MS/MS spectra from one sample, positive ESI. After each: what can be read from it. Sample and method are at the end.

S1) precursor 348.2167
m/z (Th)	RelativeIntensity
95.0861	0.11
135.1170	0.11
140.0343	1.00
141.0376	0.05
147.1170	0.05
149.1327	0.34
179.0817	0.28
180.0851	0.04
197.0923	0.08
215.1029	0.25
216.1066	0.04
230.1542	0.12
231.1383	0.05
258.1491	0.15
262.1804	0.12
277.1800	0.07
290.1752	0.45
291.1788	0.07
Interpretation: Low-mass fragments fit 149.1327 C11H17+, 147.1170 C11H15+, 140.0343 C6H6NO3+, 95.0861 C7H11+. Eluted at 2296 s.

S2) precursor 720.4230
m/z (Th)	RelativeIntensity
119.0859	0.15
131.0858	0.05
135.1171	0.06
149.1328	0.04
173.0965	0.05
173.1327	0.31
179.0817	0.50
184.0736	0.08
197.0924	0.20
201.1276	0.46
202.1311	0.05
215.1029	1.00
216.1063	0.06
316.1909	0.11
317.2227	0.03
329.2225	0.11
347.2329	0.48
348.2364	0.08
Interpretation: Low-mass fragments fit 131.0858 C10H11+, 119.0859 C9H11+. Eluted at 2296 s.

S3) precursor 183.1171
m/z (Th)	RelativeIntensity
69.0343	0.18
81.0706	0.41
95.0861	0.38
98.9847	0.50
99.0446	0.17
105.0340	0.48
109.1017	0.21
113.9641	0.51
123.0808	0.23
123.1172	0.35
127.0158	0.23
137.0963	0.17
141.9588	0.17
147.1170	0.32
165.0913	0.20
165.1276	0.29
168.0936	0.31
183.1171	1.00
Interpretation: Low-mass fragments fit 81.0706 C6H9+. Eluted at 2297 s.

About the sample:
Species: Aspergillus aculeatus
Acquired on: Q Exactive
Study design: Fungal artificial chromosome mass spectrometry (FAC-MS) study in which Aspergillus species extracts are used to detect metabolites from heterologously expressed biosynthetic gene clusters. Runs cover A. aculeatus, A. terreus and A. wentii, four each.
Project: FAC-MS A terreus
